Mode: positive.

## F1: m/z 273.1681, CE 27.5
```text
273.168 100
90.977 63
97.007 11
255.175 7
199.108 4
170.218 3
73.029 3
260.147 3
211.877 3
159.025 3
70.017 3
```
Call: Likely inorganic or metal-containing ion. A better scan would help confirm this. Estimated probability 0.78. The spectrum may be mixed. Elutes at 33.4 min.

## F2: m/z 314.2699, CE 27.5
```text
91.055 100 = C7H7+
279.232 76 = C18H31O2+ (loss of H2O + NH3)
97.007 41
164.921 33
92.058 32
149.024 20
109.102 15 = C8H13+
91.052 14
96.053 13
```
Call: Tentative composition C18H36NO3+. A better scan would help confirm this. Estimated probability 0.88. The spectrum may be mixed. Elutes at 33.4 min.

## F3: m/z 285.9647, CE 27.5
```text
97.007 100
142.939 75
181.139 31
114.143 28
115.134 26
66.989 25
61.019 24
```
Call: Likely inorganic or metal-containing ion. A better scan would help confirm this. Estimated probability 0.78. The spectrum may be mixed. Elutes at 33.4 min.

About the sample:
Organism or sample type: Homo sapiens
Acquired on: Thermo Q Exactive Orbitrap
Study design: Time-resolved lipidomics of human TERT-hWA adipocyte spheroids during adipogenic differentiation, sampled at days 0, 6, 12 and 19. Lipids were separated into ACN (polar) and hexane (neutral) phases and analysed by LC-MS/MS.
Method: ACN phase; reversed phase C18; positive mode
Treatment: adipogenic differentiation cocktail
Material: Adipocyte spheroids
Strain: TERT-hWA
Time: day 0
Extract: ACN phase
Data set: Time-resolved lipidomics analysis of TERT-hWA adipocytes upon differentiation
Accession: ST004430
